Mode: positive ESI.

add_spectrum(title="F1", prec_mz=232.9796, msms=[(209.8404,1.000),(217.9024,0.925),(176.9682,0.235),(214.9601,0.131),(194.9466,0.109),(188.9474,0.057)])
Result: Reads as inorganic or metal-containing ion. It comes off at 27.4 min. CE 35.

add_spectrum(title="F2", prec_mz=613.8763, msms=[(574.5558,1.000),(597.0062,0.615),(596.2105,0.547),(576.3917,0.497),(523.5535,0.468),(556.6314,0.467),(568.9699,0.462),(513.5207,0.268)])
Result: Reads as inorganic or metal-containing ion. The spectrum may be mixed. It comes off at 27.6 min. CE 35.

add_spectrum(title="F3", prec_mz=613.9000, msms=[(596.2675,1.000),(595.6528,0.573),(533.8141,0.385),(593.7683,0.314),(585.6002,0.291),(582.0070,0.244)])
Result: Reads as inorganic or metal-containing ion. The spectrum may be mixed. It comes off at 27.7 min. CE 35.

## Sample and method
Instrument: LTQ-FT (Thermo Fisher Scientific)
This injection: blank injection
Title: LC-MS analysis of parsley
Repository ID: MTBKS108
